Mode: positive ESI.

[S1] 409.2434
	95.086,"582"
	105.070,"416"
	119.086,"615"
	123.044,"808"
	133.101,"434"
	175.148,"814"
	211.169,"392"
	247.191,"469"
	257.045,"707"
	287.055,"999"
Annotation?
Mass differences fit C6H10O5 to 247.191. Small ions: 133.101 C10H13+, 123.044 C7H7O2+, 119.086 C9H11+, 105.070 C8H9+, 95.086 C7H11+. CE 27.5.

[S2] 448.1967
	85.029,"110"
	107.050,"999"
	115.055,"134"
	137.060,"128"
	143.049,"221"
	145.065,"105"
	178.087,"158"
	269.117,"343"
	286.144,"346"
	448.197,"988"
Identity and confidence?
[M+H]+ of C23H29NO8; a weak lead is COc1cc2c(cc1O)C(Cc1ccc(OC3OC(CO)C(O)C(O)C3O)cc1)NCC2 or something close to it. Likely class: Isoquinolines and derivatives. Confidence 0.53. CE 27.5.
Candidates for C23H29NO8 [M+H]+, with the chance of each: COc1cc2c(cc1O)C(Cc1ccc(OC3OC(CO)C(O)C(O)C3O)cc1)NCC2, p=0.18; not listed, p=0.82
Fragment ions: 448.197: precursor; 286.144: C17H20NO3+; 269.117: C17H17O3+; 178.087: C10H12NO2+; 145.065: C10H9O+; 143.049: C10H7O+; 137.060: C8H9O2+; 115.055: C9H7+; 107.050: C7H7O+; 85.029: C4H5O2+

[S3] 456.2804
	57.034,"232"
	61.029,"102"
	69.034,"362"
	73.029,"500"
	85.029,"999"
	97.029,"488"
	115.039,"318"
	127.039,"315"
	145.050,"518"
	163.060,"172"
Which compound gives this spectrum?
[M+NH4]+ of C20H38O10; a weak lead is CCCCCCCCOC1OC(COC2OC(C)C(O)C(O)C2O)C(O)C(O)C1O or something close to it. Likely class: Fatty Acyls. Confidence 0.52. CE 27.5.
Fragment ions: 163.060: C6H11O5+; 145.050: C6H9O4+; 127.039: C6H7O3+; 115.039: C5H7O3+; 97.029: C5H5O2+; 85.029: C4H5O2+; 73.029: C3H5O2+; 69.034: C4H5O+; 61.029: C2H5O2+; 57.034: C3H5O+

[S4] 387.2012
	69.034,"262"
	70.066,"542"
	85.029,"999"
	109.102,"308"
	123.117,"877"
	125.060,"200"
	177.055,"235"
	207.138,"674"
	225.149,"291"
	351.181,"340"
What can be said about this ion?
Mass differences fit 2 H2O to 351.181, C6H10O5 to 225.149, C6H12O6 to 207.138. Small ions: 125.060 C7H9O2+, 123.117 C9H15+, 109.102 C8H13+. CE 27.5.

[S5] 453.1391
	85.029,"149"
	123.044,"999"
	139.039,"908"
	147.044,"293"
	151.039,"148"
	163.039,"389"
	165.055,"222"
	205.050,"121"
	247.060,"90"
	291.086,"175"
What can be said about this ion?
[M+H]+ of C21H24O11; a weak lead is Catechin 7-O-glucopyranoside, OCC1OC(Oc2cc(O)c3c(c2)OC(c2ccc(O)c(O)c2)C(O)C3)C(O)C(O)C1O or something close to it. Likely class: Flavonoids. Confidence 0.52. CE 27.5.
Candidates for C21H24O11 [M+H]+, with the chance of each: Catechin 7-O-glucopyranoside, OCC1OC(Oc2cc(O)c3c(c2)OC(c2ccc(O)c(O)c2)C(O)C3)C(O)C(O)C1O, p=0.09; Catechin-5-O-glucoside, OCC1OC(Oc2cc(O)cc3c2CC(O)C(c2ccc(O)c(O)c2)O3)C(O)C(O)C1O, p=0.05; not listed, p=0.86
Fragment ions: 291.086: C15H15O6+; 247.060: C13H11O5+; 205.050: C11H9O4+; 165.055: C9H9O3+; 163.039: C9H7O3+; 151.039: C8H7O3+; 147.044: C9H7O2+; 139.039: C7H7O3+; 123.044: C7H7O2+; 85.029: C4H5O2+

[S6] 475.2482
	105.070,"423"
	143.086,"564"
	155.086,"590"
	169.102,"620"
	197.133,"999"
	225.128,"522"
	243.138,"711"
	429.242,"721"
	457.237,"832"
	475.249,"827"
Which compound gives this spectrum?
Ion formula probably C30H35O5+. Confidence 0.84. CE 27.5.
Fragment ions: 475.249: precursor; 457.237: C30H33O4+ loss of H2O; 429.242: C29H33O3+ loss of CH2O2; 243.138: C16H19O2+; 225.128: C16H17O+; 197.133: C15H17+; 169.102: C13H13+; 155.086: C12H11+; 143.086: C11H11+; 105.070: C8H9+

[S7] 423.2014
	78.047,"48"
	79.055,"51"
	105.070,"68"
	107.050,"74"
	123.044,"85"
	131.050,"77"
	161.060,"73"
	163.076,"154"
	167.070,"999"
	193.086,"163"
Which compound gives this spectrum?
Tentatively 5,5'-Dimethoxysecoisolariciresinol, COc1cc(CC(CO)C(CO)Cc2cc(OC)c(O)c(OC)c2)cc(OC)c1O (C22H30O8, [M+H]+). Likely class: Dibenzylbutane lignans. Confidence 0.55. CE 27.5.
Candidates for C22H30O8 [M+H]+, with the chance of each: 5,5'-Dimethoxysecoisolariciresinol, COc1cc(CC(CO)C(CO)Cc2cc(OC)c(O)c(OC)c2)cc(OC)c1O, p=0.55; COc1cc(CC(O)C(O)CC(O)CCc2cc(OC)c(O)c(OC)c2)ccc1O, p=0.04; not listed, p=0.41
Fragment ions: 193.086: C11H13O3+; 167.070: C9H11O3+; 163.076: C10H11O2+; 161.060: C10H9O2+; 131.050: C9H7O+; 123.044: C7H7O2+; 107.050: C7H7O+; 105.070: C8H9+; 79.055: C6H7+

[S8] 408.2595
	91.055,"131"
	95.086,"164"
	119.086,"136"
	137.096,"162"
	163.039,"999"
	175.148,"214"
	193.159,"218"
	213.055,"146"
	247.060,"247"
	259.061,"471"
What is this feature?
Small ions: 137.096 C9H13O+, 119.086 C9H11+. CE 27.5.

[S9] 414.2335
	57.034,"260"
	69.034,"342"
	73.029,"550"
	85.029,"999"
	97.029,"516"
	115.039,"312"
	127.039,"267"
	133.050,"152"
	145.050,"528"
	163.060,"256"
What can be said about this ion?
[M+NH4]+ of C17H32O10; a weak lead is hexyl 6-O-pentopyranosylhexopyranoside, CCCCCCOC1OC(COC2OCC(O)C(O)C2O)C(O)C(O)C1O or something close to it. Likely class: Fatty Acyls. Confidence 0.62. CE 27.5.
Candidates for C17H32O10 [M+NH4]+, with the chance of each: hexyl 6-O-pentopyranosylhexopyranoside, CCCCCCOC1OC(COC2OCC(O)C(O)C2O)C(O)C(O)C1O, p=0.62; 1-Hexanol arabinosylglucoside, CCCCCCOC1OC(COC2OC(CO)C(O)C2O)C(O)C(O)C1O, p=0.03; not listed, p=0.35
Fragment ions: 163.060: C6H11O5+; 145.050: C6H9O4+; 133.050: C5H9O4+; 127.039: C6H7O3+; 115.039: C5H7O3+; 97.029: C5H5O2+; 85.029: C4H5O2+; 73.029: C3H5O2+; 69.034: C4H5O+; 57.034: C3H5O+

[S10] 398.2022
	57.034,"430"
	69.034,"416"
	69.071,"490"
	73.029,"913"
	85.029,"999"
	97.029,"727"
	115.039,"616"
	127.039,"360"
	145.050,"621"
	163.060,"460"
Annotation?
[M+NH4]+ of C16H28O10; a weak lead is C=C(C)CCOC1OC(COC2OCC(O)C(O)C2O)C(O)C(O)C1O or something close to it. Likely class: Fatty Acyls. Confidence 0.52. CE 27.5.
Fragment ions: 163.060: C6H11O5+; 145.050: C6H9O4+; 127.039: C6H7O3+; 115.039: C5H7O3+; 97.029: C5H5O2+; 85.029: C4H5O2+; 73.029: C3H5O2+; 69.071: C5H9+; 69.034: C4H5O+; 57.034: C3H5O+

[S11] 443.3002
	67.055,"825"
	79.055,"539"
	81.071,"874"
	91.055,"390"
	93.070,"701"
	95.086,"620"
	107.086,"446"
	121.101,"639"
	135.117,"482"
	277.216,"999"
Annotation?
Small ions: 135.117 C10H15+, 121.101 C9H13+, 107.086 C8H11+, 95.086 C7H11+, 93.070 C7H9+, 91.055 C7H7+. CE 27.5.

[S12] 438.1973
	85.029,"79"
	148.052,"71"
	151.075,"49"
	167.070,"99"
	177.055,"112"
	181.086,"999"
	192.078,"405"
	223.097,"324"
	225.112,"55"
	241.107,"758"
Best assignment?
[M+NH4]+ of C18H28O11; a weak lead is COc1cc(C(O)C(CO)OC2OC(CO)C(O)C(O)C2O)cc(OC)c1OC or something close to it. Confidence 0.50. CE 27.5.
Fragment ions: 241.107: C12H17O5+; 225.112: C12H17O4+; 223.097: C12H15O4+; 192.078: C11H12O3+•; 181.086: C10H13O3+; 177.055: C10H9O3+; 167.070: C9H11O3+; 151.075: C9H11O2+; 85.029: C4H5O2+

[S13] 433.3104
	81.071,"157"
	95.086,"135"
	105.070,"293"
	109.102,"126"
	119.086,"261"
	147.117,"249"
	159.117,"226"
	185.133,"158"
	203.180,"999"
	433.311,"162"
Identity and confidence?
Ion formula probably C30H41O2+. Likely class: Prenol lipids. Confidence 0.78. CE 27.5.
Fragment ions: 433.311: precursor; 203.180: C15H23+; 185.133: C14H17+; 159.117: C12H15+; 147.117: C11H15+; 119.086: C9H11+; 109.102: C8H13+; 105.070: C8H9+; 95.086: C7H11+; 81.071: C6H9+

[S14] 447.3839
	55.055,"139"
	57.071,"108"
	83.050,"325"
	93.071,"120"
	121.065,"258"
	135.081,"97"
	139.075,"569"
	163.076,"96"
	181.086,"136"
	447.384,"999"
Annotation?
Small ions: 135.081 C9H11O+, 121.065 C8H9O+. CE 27.5.

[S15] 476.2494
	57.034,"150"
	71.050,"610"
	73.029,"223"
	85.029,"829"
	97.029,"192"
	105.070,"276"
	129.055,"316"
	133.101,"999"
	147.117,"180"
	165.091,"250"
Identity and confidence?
[M+NH4]+ of C22H34O10; a weak lead is CC(C)c1ccc(COC2OC(COC3OC(C)C(O)C(O)C3O)C(O)C(O)C2O)cc1 or something close to it. Likely class: Prenol lipids. Confidence 0.51. CE 27.5.
Candidates for C22H34O10 [M+NH4]+, with the chance of each: CC(C)c1ccc(COC2OC(COC3OC(C)C(O)C(O)C3O)C(O)C(O)C2O)cc1, p=0.26; not listed, p=0.74
Fragment ions: 165.091: C10H13O2+; 147.117: C11H15+; 133.101: C10H13+; 129.055: C6H9O3+; 105.070: C8H9+; 97.029: C5H5O2+; 85.029: C4H5O2+; 73.029: C3H5O2+; 71.050: C4H7O+; 57.034: C3H5O+

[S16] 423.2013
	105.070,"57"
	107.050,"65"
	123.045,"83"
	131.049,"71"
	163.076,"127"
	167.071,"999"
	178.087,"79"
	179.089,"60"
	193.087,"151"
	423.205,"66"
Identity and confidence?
Tentatively 5,5'-Dimethoxysecoisolariciresinol, COc1cc(CC(CO)C(CO)Cc2cc(OC)c(O)c(OC)c2)cc(OC)c1O (C22H30O8, [M+H]+). Likely class: Dibenzylbutane lignans. Confidence 0.53. CE 27.5.
Candidates for C22H30O8 [M+H]+, with the chance of each: 5,5'-Dimethoxysecoisolariciresinol, COc1cc(CC(CO)C(CO)Cc2cc(OC)c(O)c(OC)c2)cc(OC)c1O, p=0.53; COc1cc(CC(O)C(O)CC(O)CCc2cc(OC)c(O)c(OC)c2)ccc1O, p=0.04; not listed, p=0.43
Fragment ions: 423.205: precursor; 193.087: C11H13O3+; 167.071: C9H11O3+; 163.076: C10H11O2+; 131.049: C9H7O+; 123.045: C7H7O2+; 107.050: C7H7O+; 105.070: C8H9+

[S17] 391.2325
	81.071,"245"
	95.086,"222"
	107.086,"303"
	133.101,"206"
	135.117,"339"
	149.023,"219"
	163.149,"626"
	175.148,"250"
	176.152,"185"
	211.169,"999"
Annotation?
Ion C19H35O8+, likely [M+H]+ of C19H34O8; structure open. Confidence 0.85. CE 27.5.
Fragment ions: 211.169: C13H23O2+; 175.148: C13H19+; 163.149: C12H19+; 149.023: C8H5O3+; 135.117: C10H15+; 133.101: C10H13+; 107.086: C8H11+; 95.086: C7H11+; 81.071: C6H9+

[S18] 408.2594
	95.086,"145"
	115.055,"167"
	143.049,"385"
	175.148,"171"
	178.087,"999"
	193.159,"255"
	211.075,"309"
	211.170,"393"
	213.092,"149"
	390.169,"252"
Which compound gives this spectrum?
Small ions: 143.049 C10H7O+, 115.055 C9H7+, 95.086 C7H11+. CE 27.5.

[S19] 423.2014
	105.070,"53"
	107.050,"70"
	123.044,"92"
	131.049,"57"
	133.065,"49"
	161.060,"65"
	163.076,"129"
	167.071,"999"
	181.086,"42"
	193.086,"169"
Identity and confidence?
Tentatively 5,5'-Dimethoxysecoisolariciresinol, COc1cc(CC(CO)C(CO)Cc2cc(OC)c(O)c(OC)c2)cc(OC)c1O (C22H30O8, [M+H]+). Likely class: Dibenzylbutane lignans. Confidence 0.55. CE 27.5.
Candidates for C22H30O8 [M+H]+, with the chance of each: 5,5'-Dimethoxysecoisolariciresinol, COc1cc(CC(CO)C(CO)Cc2cc(OC)c(O)c(OC)c2)cc(OC)c1O, p=0.55; COc1cc(CC(O)C(O)CC(O)CCc2cc(OC)c(O)c(OC)c2)ccc1O, p=0.04; not listed, p=0.41
Fragment ions: 193.086: C11H13O3+; 181.086: C10H13O3+; 167.071: C9H11O3+; 163.076: C10H11O2+; 161.060: C10H9O2+; 133.065: C9H9O+; 131.049: C9H7O+; 123.044: C7H7O2+; 107.050: C7H7O+; 105.070: C8H9+

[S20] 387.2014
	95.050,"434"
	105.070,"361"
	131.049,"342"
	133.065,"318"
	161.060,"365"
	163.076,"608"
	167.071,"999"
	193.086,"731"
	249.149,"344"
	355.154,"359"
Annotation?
Ion formula probably C19H31O8+. Confidence 0.85. CE 27.5.
Fragment ions: 249.149: C15H21O3+; 193.086: C11H13O3+; 167.071: C9H11O3+; 163.076: C10H11O2+; 161.060: C10H9O2+; 133.065: C9H9O+; 131.049: C9H7O+; 105.070: C8H9+; 95.050: C6H7O+

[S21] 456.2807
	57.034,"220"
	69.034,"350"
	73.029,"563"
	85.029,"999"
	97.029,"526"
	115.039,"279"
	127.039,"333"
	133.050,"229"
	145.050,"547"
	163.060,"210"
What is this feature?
[M+NH4]+ of C20H38O10; a weak lead is CCCCCCCCOC1OC(COC2OC(C)C(O)C(O)C2O)C(O)C(O)C1O or something close to it. Likely class: Fatty Acyls. Confidence 0.52. CE 27.5.
Fragment ions: 163.060: C6H11O5+; 145.050: C6H9O4+; 133.050: C5H9O4+; 127.039: C6H7O3+; 115.039: C5H7O3+; 97.029: C5H5O2+; 85.029: C4H5O2+; 73.029: C3H5O2+; 69.034: C4H5O+; 57.034: C3H5O+

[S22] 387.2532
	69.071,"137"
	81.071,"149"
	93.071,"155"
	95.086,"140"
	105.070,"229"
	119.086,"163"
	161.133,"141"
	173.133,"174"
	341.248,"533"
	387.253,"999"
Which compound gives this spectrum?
Ion formula probably C24H35O4+. This spectrum alone may not be enough to confirm it. Confidence 0.55. CE 27.5.
Fragment ions: 387.253: precursor; 341.248: C23H33O2+ loss of CH2O2; 173.133: C13H17+; 161.133: C12H17+; 119.086: C9H11+; 105.070: C8H9+; 95.086: C7H11+; 93.071: C7H9+; 81.071: C6H9+; 69.071: C5H9+

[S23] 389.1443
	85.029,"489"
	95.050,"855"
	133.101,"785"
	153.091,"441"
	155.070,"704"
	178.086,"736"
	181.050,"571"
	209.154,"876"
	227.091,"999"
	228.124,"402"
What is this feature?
Mass differences fit C6H10O5 to 227.091. Small ions: 155.070 C8H11O3+, 133.101 C10H13+. CE 27.5.

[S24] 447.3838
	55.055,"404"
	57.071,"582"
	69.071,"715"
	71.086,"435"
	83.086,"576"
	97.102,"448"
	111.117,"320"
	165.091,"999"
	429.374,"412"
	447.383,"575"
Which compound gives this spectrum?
Ion formula probably C29H51O3+. This spectrum alone may not be enough to confirm it. Confidence 0.54. CE 27.5.
Candidates for C29H50O3 [M+H]+, with the chance of each: Tocopherylquinone, CC1=C(C)C(=O)C(CCC(C)(O)CCCC(C)CCCC(C)CCCC(C)C)=C(C)C1=O, p=0.17; Cc1c(O)c(C)c2c(c1CO)OC(C)(CCCC(C)CCCC(C)CCCC(C)C)CC2, p=0.08; Cc1c(C)c2c(c(C)c1O)CCC(C)(CCCC(C)CCCC(C)CCCC(C)(C)O)O2, p=0.03; CC1=C(C)C(C)(O)C(=O)C2=C1OC(C)(CCCC(C)CCCC(C)CCCC(C)C)CC2, p=0.03; not listed, p=0.69
Fragment ions: 447.383: precursor; 429.374: C29H49O2+ loss of H2O; 165.091: C10H13O2+; 111.117: C8H15+; 97.102: C7H13+; 83.086: C6H11+; 71.086: C5H11+; 69.071: C5H9+; 57.071: C4H9+; 55.055: C4H7+

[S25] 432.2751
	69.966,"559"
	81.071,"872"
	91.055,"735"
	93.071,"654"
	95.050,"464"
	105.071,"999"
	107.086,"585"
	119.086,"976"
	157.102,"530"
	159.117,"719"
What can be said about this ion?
Ion formula probably C25H38NO5+. Confidence 0.84. CE 27.5.
Fragment ions: 159.117: C12H15+; 157.102: C12H13+; 119.086: C9H11+; 107.086: C8H11+; 105.071: C8H9+; 95.050: C6H7O+; 93.071: C7H9+; 91.055: C7H7+; 81.071: C6H9+

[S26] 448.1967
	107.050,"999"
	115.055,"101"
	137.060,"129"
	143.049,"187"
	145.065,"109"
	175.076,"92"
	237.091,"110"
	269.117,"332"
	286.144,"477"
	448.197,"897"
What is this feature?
[M+H]+ of C23H29NO8; a weak lead is COc1cc2c(cc1O)C(Cc1ccc(OC3OC(CO)C(O)C(O)C3O)cc1)NCC2 or something close to it. Likely class: Isoquinolines and derivatives. Confidence 0.53. CE 27.5.
Candidates for C23H29NO8 [M+H]+, with the chance of each: COc1cc2c(cc1O)C(Cc1ccc(OC3OC(CO)C(O)C(O)C3O)cc1)NCC2, p=0.18; not listed, p=0.82
Fragment ions: 448.197: precursor; 286.144: C17H20NO3+; 269.117: C17H17O3+; 237.091: C16H13O2+; 175.076: C11H11O2+; 145.065: C10H9O+; 143.049: C10H7O+; 137.060: C8H9O2+; 115.055: C9H7+; 107.050: C7H7O+

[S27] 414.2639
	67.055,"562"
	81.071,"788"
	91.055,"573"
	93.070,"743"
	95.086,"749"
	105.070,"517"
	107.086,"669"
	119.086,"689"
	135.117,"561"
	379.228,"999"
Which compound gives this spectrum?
Mass differences fit H2O + NH3 to 379.228. Ranked ion formulas (unconfirmed): C25H36NO4+ (82% of fragment height). If right, neutral C25H35NO4, [M+H]+. Under C25H36NO4+: fragment formulas: 379.228 C25H31O3+, 135.117 C10H15+, 119.086 C9H11+, 107.086 C8H11+, 105.070 C8H9+, 95.086 C7H11+, 93.070 C7H9+, 91.055 C7H7+, 81.071 C6H9+, 67.055 C5H7+. CE 27.5.

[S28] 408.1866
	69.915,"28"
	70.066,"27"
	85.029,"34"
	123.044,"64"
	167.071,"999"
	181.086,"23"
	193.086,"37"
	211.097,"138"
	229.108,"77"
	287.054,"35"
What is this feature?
[M+NH4]+ of C17H26O10; a weak lead is COc1cc(CC(O)CO)cc(OC)c1OC1OC(CO)C(O)C(O)C1O or something close to it. Confidence 0.52. CE 27.5.
Candidates for C17H26O10 [M+NH4]+, with the chance of each: COc1cc(CC(O)CO)cc(OC)c1OC1OC(CO)C(O)C(O)C1O, p=0.52; Todatriol glucoside, COc1cc(CC(O)COC2OC(CO)C(O)C(O)C2O)cc(O)c1OC, p=0.10; COc1cc(CC(O)COC2OC(CO)C(O)C(O)C2O)cc(OC)c1O, p=0.06; not listed, p=0.32
Fragment ions: 229.108: C11H17O5+; 211.097: C11H15O4+; 167.071: C9H11O3+; 123.044: C7H7O2+

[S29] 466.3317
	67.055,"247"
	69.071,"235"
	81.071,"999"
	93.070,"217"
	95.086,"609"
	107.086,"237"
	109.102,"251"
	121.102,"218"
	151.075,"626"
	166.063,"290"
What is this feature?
Ion formula probably C30H44NO3+. Confidence 0.78. CE 27.5.
Fragment ions: 166.063: C9H10O3+•; 151.075: C9H11O2+; 121.102: C9H13+; 109.102: C8H13+; 107.086: C8H11+; 95.086: C7H11+; 93.070: C7H9+; 81.071: C6H9+; 69.071: C5H9+; 67.055: C5H7+

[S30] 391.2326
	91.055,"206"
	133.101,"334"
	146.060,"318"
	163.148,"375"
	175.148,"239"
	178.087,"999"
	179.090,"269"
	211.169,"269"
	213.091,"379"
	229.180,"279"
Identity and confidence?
Ion formula probably C19H35O8+. Confidence 0.61. CE 27.5.
Fragment ions: 229.180: C13H25O3+; 213.091: C14H13O2+; 211.169: C13H23O2+; 175.148: C13H19+; 163.148: C12H19+; 133.101: C10H13+; 91.055: C7H7+

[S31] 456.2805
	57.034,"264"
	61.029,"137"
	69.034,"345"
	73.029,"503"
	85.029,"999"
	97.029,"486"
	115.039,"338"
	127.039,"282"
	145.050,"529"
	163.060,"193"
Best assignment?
[M+NH4]+ of C20H38O10; a weak lead is CCCCCCCCOC1OC(COC2OC(C)C(O)C(O)C2O)C(O)C(O)C1O or something close to it. Likely class: Fatty Acyls. Confidence 0.52. CE 27.5.
Fragment ions: 163.060: C6H11O5+; 145.050: C6H9O4+; 127.039: C6H7O3+; 115.039: C5H7O3+; 97.029: C5H5O2+; 85.029: C4H5O2+; 73.029: C3H5O2+; 69.034: C4H5O+; 61.029: C2H5O2+; 57.034: C3H5O+

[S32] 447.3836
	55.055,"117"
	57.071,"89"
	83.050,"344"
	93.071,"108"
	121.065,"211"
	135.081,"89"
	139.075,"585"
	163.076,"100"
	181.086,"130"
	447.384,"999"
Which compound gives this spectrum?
Ion C29H51O3+, likely [M+H]+ of C29H50O3; structure open. Confidence 0.85. CE 27.5.
Candidates for C29H50O3 [M+H]+, with the chance of each: CC1=C(C)C(=O)C2(CCC(C)CCCC(C)CCCC(C)CCCC(C)C)OC2(C)C1=O, p=0.11; Tocopherylquinone, CC1=C(C)C(=O)C(CCC(C)(O)CCCC(C)CCCC(C)CCCC(C)C)=C(C)C1=O, p=0.08; CC1=C(C)C2=C(CCC(C)(CCCC(C)CCCC(C)CCCC(C)C)O2)C(C)(O)C1=O, p=0.05; not listed, p=0.76
Fragment ions: 447.384: precursor; 181.086: C10H13O3+; 163.076: C10H11O2+; 139.075: C8H11O2+; 135.081: C9H11O+; 121.065: C8H9O+; 93.071: C7H9+; 83.050: C5H7O+; 57.071: C4H9+; 55.055: C4H7+

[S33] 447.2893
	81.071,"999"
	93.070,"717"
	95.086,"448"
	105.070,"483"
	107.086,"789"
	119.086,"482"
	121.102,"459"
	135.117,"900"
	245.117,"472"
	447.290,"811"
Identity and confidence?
Ion formula probably C30H39O3+. Confidence 0.57. CE 27.5.
Fragment ions: 447.290: precursor; 135.117: C10H15+; 121.102: C9H13+; 119.086: C9H11+; 107.086: C8H11+; 105.070: C8H9+; 95.086: C7H11+; 93.070: C7H9+; 81.071: C6H9+

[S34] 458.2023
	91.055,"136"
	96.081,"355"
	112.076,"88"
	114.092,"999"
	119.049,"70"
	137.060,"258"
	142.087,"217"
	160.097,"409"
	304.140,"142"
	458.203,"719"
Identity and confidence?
Ion formula probably C21H32NO10+. Confidence 0.83. CE 27.5.
Fragment ions: 458.203: precursor; 304.140: C13H22NO7+; 160.097: C7H14NO3+; 142.087: C7H12NO2+; 137.060: C8H9O2+; 119.049: C8H7O+; 114.092: C6H12NO+; 112.076: C6H10NO+; 96.081: C6H10N+; 91.055: C7H7+

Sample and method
Species named by the depositors: Laurus nobilis
MS platform: Q Exactive
Dataset: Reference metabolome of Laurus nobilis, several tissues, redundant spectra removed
